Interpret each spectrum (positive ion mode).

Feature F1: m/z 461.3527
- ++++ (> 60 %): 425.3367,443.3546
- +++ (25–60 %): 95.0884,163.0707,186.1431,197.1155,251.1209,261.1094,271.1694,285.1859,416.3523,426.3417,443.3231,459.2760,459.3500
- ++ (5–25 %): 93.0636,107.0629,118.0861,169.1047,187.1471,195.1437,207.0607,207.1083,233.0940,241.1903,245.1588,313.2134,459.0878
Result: Neutral losses: 2 H2O to 425.3367. Small ions: 118.0861 C5H12NO2+. No confident formula. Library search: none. Retention time: 7.2 min.

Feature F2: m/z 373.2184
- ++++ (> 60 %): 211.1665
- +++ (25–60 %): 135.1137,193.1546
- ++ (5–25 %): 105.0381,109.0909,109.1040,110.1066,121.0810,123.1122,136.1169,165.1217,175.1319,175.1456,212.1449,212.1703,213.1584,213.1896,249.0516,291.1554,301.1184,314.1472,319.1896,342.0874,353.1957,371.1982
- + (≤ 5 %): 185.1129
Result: Ion formula probably C19H33O7+. Some main peaks are unassigned, so the spectrum may be mixed. Retention time: 3.0 min.

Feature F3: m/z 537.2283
- ++++ (> 60 %): 537.2302 [C25H38NaO11+ precursor]
- ++ (5–25 %): 267.1119,295.1094,325.1958,337.1010,343.1343 [C14H24NaO8+],475.2201,475.2527
- + (≤ 5 %): 97.0133 [CH5O5+],138.0548,161.0017,205.1609 [C14H21O+],224.0768,243.0550,285.0690,291.1479,305.1064 [C9H21O11+],312.0692,323.0857,338.0824,340.0725,353.0968,357.1789,375.1698,425.0427,437.2037,476.1374,519.2338
Result: Likely formula C25H38O11 ([M+Na]+, ion C25H38NaO11+). Another ion of the same compound would help confirm this. Estimated probability 0.80. Retention time: 3.3 min.

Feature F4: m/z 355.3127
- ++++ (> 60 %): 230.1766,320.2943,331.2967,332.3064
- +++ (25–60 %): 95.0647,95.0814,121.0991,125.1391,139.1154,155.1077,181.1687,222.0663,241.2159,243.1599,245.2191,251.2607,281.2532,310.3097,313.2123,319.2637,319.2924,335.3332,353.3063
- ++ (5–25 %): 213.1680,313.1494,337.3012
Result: Neutral losses: H2O to 337.3012, 2 H2O to 319.2924. No confident formula. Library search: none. Retention time: 7.7 min.

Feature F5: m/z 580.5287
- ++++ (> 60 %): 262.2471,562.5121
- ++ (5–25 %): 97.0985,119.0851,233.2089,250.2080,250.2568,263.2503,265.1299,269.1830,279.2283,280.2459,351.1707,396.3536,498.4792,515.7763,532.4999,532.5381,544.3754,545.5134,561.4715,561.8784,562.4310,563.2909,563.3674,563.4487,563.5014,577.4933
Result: Ion formula probably C36H70NO4+. Some main peaks are unassigned, so the spectrum may be mixed. Retention time: 9.7 min.

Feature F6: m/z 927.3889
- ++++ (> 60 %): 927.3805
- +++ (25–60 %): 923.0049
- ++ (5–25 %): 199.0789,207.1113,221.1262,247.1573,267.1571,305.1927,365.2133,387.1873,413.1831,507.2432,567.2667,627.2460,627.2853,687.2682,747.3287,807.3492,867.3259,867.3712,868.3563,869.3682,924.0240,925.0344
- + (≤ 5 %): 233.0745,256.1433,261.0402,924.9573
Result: Neutral losses: C2H4O2 to 867.3712, C6H12O6 to 747.3287. No confident formula. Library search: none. Retention time: 5.4 min.

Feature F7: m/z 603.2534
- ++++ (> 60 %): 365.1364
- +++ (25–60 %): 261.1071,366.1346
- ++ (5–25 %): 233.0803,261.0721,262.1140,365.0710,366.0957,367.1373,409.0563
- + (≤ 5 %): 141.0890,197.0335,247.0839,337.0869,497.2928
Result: No confident formula. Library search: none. Retention time: 4.2 min.

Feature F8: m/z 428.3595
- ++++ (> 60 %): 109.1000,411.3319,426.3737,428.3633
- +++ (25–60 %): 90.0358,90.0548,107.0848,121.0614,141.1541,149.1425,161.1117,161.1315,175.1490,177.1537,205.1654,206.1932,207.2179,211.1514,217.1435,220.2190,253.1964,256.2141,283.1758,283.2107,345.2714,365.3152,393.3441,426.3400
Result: Neutral losses: NH3 to 411.3319. Small ions: 90.0548 C3H8NO2+. No confident formula. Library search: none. Retention time: 8.3 min.

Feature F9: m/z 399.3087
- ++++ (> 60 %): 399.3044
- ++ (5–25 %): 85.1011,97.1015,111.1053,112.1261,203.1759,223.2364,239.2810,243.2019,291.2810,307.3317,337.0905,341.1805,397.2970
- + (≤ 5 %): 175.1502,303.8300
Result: Small ions: 97.1015 C7H13+, 85.1011 C6H13+. No confident formula. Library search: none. Retention time: 9.9 min.

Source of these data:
Organism: Homo sapiens
Acquired on: maXis
Method: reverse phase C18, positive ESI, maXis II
Treatment: decomposition of donor body outdoors
Clinical group: deceased
Extract: 80% methanol
Material: skin swab
Project: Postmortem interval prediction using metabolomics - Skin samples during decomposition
